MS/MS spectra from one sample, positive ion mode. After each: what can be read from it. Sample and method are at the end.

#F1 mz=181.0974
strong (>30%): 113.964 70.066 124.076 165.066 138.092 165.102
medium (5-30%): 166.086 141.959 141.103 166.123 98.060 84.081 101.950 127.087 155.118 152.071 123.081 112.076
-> Composition C9H13N2O2+; not identified further. A better scan would help confirm this. Confidence 0.95. Eluted at 0.8 min.
Annotated peaks: 165.066 C8H9N2O2+ (CH4 lost) | 152.071 C8H10NO2+ (CH3N lost) | 138.092 C8H12NO+ (HNCO lost) | 127.087 C6H11N2O+ (C3H2O lost) | 124.076 C7H10NO+ (C2H3NO lost) | 123.081 C8H11O+ (CH2N2O lost) | 112.076 C6H10NO+ (C3H3NO lost) | 98.060 C5H8NO+ (C4H5NO lost) | 84.081 C5H10N+ (C4H3NO2 lost) | 70.066 C4H8N+

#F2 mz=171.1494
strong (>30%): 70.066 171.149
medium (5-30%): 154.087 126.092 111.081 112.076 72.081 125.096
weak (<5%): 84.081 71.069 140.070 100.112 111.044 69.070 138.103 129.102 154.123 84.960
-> Ion C9H19N2O+, likely [M+H]+ of C9H18N2O; structure open. Class: Carboxylic acids and derivatives. Confidence 0.80. Eluted at 0.8 min.
Annotated peaks: 171.149 C9H19N2O+ precursor | 126.092 C7H12NO+ (C2H7N lost) | 125.096 C8H13O+ (CH6N2 lost) | 112.076 C6H10NO+ (C3H9N lost) | 111.081 C7H11O+ (C2H8N2 lost) | 84.081 C5H10N+ (C4H9NO lost) | 72.081 C4H10N+ (C5H9NO lost) | 70.066 C4H8N+

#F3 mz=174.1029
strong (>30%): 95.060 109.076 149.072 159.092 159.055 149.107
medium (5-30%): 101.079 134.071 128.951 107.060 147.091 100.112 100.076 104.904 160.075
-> Ion formula probably C10H12N3+. Eluted at 0.9 min.

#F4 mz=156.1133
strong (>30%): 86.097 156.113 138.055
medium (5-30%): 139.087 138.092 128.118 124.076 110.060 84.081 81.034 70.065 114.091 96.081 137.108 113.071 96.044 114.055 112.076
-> Ion C7H14N3O+, likely [M+H]+ of C7H13N3O; structure open. Confidence 0.87. Eluted at 0.8 min.
Structure candidates for C7H13N3O [M+H]+, most likely first: 2-amino-4-(2-methylpropyl)-1,4-dihydroimidazol-5-one, CC(C)CC1N=C(N)NC1=O 6% | 2-amino-4-butyl-1,4-dihydroimidazol-5-one, CCCCC1N=C(N)NC1=O 5% | 2-amino-4,4-diethyl-1H-imidazol-5-one, CCC1(CC)N=C(N)NC1=O 4% | not listed 85%
Annotated peaks: 156.113 C7H14N3O+ precursor | 139.087 C7H11N2O+ (NH3 lost) | 128.118 C6H14N3+ (CO lost) | 114.091 C6H12NO+ (CH2N2 lost) | 113.071 C5H9N2O+ (C2H5N lost) | 112.076 C6H10NO+ (CH4N2 lost) | 110.060 C6H8NO+ (CH6N2 lost) | 96.081 C6H10N+ (CH4N2O lost) | 96.044 C5H6NO+ (C2H8N2 lost) | 86.097 C5H12N+ (C2H2N2O lost) | 84.081 C5H10N+ (C2H4N2O lost) | 81.034 C5H5O+ (C2H9N3 lost) | 70.065 C4H8N+ (C3H6N2O lost)

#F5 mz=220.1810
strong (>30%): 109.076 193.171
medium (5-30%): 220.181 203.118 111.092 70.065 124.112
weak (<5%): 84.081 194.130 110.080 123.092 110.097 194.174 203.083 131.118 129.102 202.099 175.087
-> Ion formula probably C13H22N3+. Confidence 0.70. Eluted at 0.9 min.
Annotated peaks: 220.181 C13H22N3+ precursor | 193.171 C12H21N2+ (HCN lost) | 124.112 C8H14N+ (C5H8N2 lost) | 111.092 C6H11N2+ | 109.076 C6H9N2+ | 84.081 C5H10N+ | 70.065 C4H8N+

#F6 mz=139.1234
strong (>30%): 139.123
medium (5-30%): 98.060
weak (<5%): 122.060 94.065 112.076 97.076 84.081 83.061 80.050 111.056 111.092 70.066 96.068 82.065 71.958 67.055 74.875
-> Ion formula probably C8H15N2+. A better scan would help confirm this. Eluted at 0.9 min.

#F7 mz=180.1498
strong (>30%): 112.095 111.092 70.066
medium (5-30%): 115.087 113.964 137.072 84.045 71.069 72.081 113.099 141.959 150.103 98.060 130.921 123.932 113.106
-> Composition C10H18N3+; not identified further. A better scan would help confirm this. Some main peaks are unassigned, so the spectrum may be mixed. Eluted at 0.9 min.

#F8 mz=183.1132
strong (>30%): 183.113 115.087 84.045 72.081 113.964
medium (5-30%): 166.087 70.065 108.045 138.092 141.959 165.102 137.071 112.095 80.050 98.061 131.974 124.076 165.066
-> Composition C9H15N2O2+; not identified further. A better scan would help confirm this. Confidence 0.97. Eluted at 0.9 min.
Annotated peaks: 183.113 C9H15N2O2+ precursor | 166.087 C9H12NO2+ (NH3 lost) | 165.102 C9H13N2O+ (H2O lost) | 138.092 C8H12NO+ (CH3NO lost) | 137.071 C7H9N2O+ (C2H6O lost) | 124.076 C7H10NO+ (C2H5NO lost) | 115.087 C5H11N2O+ (C4H4O lost) | 108.045 C6H6NO+ (C3H9NO lost) | 98.061 C5H8NO+ (C4H7NO lost) | 84.045 C4H6NO+ (C5H9NO lost) | 80.050 C5H6N+ | 72.081 C4H10N+ | 70.065 C4H8N+

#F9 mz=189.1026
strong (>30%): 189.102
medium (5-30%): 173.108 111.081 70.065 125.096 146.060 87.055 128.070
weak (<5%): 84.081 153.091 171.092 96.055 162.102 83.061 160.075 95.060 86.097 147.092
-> Composition C11H13N2O+; not identified further. Eluted at 0.9 min.

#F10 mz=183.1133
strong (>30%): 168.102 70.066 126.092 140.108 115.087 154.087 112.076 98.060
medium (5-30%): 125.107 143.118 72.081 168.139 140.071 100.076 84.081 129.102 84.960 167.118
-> Ion formula probably C9H15N2O2+. Confidence 0.76. Eluted at 0.8 min.
Annotated peaks: 154.087 C8H12NO2+ (CH3N lost) | 140.108 C8H14NO+ (HNCO lost) | 140.071 C7H10NO2+ (C2H5N lost) | 129.102 C6H13N2O+ (C3H2O lost) | 126.092 C7H12NO+ (C2H3NO lost) | 125.107 C7H13N2+ (C2H2O2 lost) | 115.087 C5H11N2O+ (C4H4O lost) | 112.076 C6H10NO+ (C3H5NO lost) | 100.076 C5H10NO+ (C4H5NO lost) | 98.060 C5H8NO+ (C4H7NO lost) | 84.081 C5H10N+ (C4H5NO2 lost) | 72.081 C4H10N+ | 70.066 C4H8N+

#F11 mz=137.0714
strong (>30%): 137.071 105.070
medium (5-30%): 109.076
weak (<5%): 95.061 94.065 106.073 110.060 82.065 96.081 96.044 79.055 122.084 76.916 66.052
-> Composition C7H9N2O+; not identified further. Eluted at 0.8 min.

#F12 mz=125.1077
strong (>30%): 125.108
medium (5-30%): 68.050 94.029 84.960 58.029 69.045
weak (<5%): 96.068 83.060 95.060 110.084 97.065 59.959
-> Ion formula probably C7H13N2+. A better scan would help confirm this. Eluted at 0.8 min.

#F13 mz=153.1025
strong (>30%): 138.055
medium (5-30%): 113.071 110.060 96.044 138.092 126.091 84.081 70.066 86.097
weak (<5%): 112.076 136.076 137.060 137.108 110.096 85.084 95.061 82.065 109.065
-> Composition C8H13N2O+; not identified further. Some main peaks are unassigned, so the spectrum may be mixed. Eluted at 0.8 min.

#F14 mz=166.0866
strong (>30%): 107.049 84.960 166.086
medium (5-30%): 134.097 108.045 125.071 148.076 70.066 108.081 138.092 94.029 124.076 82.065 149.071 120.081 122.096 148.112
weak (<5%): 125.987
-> Ion C9H12NO2+, likely [M+H]+ of C9H11NO2; structure open. Confidence 0.87. Eluted at 1.0 min.
Annotated peaks: 166.086 C9H12NO2+ precursor | 148.076 C9H10NO+ (H2O lost) | 138.092 C8H12NO+ (CO lost) | 124.076 C7H10NO+ (C2H2O lost) | 122.096 C8H12N+ (CO2 lost) | 120.081 C8H10N+ (CH2O2 lost) | 108.081 C7H10N+ (C2H2O2 lost) | 108.045 C6H6NO+ (C3H6O lost) | 107.049 C7H7O+ (C2H5NO lost) | 94.029 C5H4NO+ (C4H8O lost) | 82.065 C5H8N+ (C4H4O2 lost) | 70.066 C4H8N+ (C5H4O2 lost)

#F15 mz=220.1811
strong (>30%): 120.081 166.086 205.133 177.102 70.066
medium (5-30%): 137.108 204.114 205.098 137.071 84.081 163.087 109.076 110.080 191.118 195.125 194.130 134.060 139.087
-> Ion formula probably C13H22N3+. Some main peaks are unassigned, so the spectrum may be mixed. Eluted at 0.9 min.

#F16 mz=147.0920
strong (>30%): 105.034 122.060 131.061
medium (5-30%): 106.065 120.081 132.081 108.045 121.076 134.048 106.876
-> Ion formula probably C9H11N2+. Some main peaks are unassigned, so the spectrum may be mixed. Eluted at 0.9 min.

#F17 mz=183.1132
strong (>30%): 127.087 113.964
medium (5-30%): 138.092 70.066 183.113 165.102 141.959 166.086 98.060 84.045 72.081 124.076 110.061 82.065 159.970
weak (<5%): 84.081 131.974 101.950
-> Composition C9H15N2O2+; not identified further. A better scan would help confirm this. Confidence 0.97. Eluted at 1.0 min.
Annotated peaks: 183.113 C9H15N2O2+ precursor | 166.086 C9H12NO2+ (NH3 lost) | 165.102 C9H13N2O+ (H2O lost) | 138.092 C8H12NO+ (CH3NO lost) | 127.087 C6H11N2O+ (C3H4O lost) | 124.076 C7H10NO+ (C2H5NO lost) | 110.061 C6H8NO+ (C3H7NO lost) | 98.060 C5H8NO+ (C4H7NO lost) | 84.081 C5H10N+ (C4H5NO2 lost) | 84.045 C4H6NO+ (C5H9NO lost) | 82.065 C5H8N+ | 72.081 C4H10N+ | 70.066 C4H8N+

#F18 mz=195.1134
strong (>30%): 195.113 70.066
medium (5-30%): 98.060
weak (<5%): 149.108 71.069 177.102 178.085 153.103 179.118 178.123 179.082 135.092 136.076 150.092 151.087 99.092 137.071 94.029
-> [M+H]+ of C10H14N2O2; a weak lead is O=C1C2CCCN2C(=O)C2CCCN12 or something close to it. Confidence 0.54. Eluted at 0.9 min.
Structure candidates for C10H14N2O2 [M+H]+, most likely first: O=C1C2CCCN2C(=O)C2CCCN12 54% | C=CCC1NC(=O)C2CCCN2C1=O 3% | not listed 43%
Annotated peaks: 195.113 C10H15N2O2+ precursor | 177.102 C10H13N2O+ (H2O lost) | 153.103 C8H13N2O+ (C2H2O lost) | 149.108 C9H13N2+ (CH2O2 lost) | 98.060 C5H8NO+ (C5H7NO lost) | 70.066 C4H8N+

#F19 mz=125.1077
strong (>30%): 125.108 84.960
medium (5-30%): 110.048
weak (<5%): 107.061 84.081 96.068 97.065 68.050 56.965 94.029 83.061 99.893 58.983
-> Ion formula probably C7H13N2+. A better scan would help confirm this. Eluted at 0.9 min.

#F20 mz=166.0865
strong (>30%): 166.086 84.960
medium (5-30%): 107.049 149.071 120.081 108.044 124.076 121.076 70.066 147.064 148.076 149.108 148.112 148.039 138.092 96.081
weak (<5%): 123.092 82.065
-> Composition C9H12NO2+; not identified further. Possibly formed in the source. Eluted at 0.9 min.

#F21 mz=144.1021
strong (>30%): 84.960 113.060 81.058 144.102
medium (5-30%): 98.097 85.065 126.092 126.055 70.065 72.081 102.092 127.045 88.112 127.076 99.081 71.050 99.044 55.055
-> Composition C7H14NO2+; not identified further. Confidence 0.97. Eluted at 0.9 min.
Annotated peaks: 144.102 C7H14NO2+ precursor | 127.076 C7H11O2+ (NH3 lost) | 126.092 C7H12NO+ (H2O lost) | 113.060 C6H9O2+ (CH5N lost) | 102.092 C5H12NO+ (C2H2O lost) | 99.081 C6H11O+ (CH3NO lost) | 99.044 C5H7O2+ (C2H7N lost) | 98.097 C6H12N+ (CH2O2 lost) | 88.112 C5H14N+ (C2O2 lost) | 85.065 C5H9O+ (C2H5NO lost) | 72.081 C4H10N+ (C3H4O2 lost) | 71.050 C4H7O+ (C3H7NO lost) | 70.065 C4H8N+ (C3H6O2 lost) | 55.055 C4H7+ (C3H7NO2 lost)

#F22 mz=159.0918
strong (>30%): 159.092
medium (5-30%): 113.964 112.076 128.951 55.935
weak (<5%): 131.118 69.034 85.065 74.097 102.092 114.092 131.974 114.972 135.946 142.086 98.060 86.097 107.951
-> Ion formula probably C10H11N2+. A better scan would help confirm this. Eluted at 0.9 min.

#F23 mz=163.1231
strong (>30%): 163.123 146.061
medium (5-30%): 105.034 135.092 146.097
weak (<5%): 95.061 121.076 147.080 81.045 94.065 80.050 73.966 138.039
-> Composition C10H15N2+; not identified further. Eluted at 0.8 min.

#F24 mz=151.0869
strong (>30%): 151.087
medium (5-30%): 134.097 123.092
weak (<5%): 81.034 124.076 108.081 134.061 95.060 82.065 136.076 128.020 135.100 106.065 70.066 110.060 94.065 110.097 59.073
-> Ion C8H11N2O+, likely [M+H]+ of C8H10N2O; structure open. Confidence 0.85. Eluted at 0.9 min.
Annotated peaks: 151.087 C8H11N2O+ precursor | 134.061 C8H8NO+ (NH3 lost) | 124.076 C7H10NO+ (HCN lost) | 123.092 C7H11N2+ (CO lost) | 110.060 C6H8NO+ (C2H3N lost) | 108.081 C7H10N+ (HNCO lost) | 106.065 C7H8N+ (CH3NO lost) | 95.060 C5H7N2+ (C3H4O lost) | 94.065 C6H8N+ (C2H3NO lost) | 82.065 C5H8N+ (C3H3NO lost) | 81.034 C5H5O+ (C3H6N2 lost) | 70.066 C4H8N+ (C4H3NO lost)

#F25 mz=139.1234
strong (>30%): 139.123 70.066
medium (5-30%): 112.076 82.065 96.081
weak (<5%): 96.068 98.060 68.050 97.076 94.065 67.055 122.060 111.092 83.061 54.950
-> Ion formula probably C8H15N2+. Confidence 0.77. Eluted at 0.8 min.
Annotated peaks: 139.123 C8H15N2+ precursor | 97.076 C5H9N2+ (C3H6 lost) | 96.081 C6H10N+ (C2H5N lost) | 94.065 C6H8N+ (C2H7N lost) | 82.065 C5H8N+ (C3H7N lost) | 70.066 C4H8N+ (C4H7N lost) | 68.050 C4H6N+ (C4H9N lost) | 67.055 C5H7+ (C3H8N2 lost)

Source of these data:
Organism or sample type: Homo sapiens
Instrument: Q Exactive
Study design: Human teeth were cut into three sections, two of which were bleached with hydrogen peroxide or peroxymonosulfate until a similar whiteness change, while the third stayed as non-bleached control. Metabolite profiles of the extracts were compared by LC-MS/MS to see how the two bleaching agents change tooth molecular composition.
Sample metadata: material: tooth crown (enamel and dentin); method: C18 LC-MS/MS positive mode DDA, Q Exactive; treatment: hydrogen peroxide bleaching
Dataset: phase 3 300 human teeth samples
Accession: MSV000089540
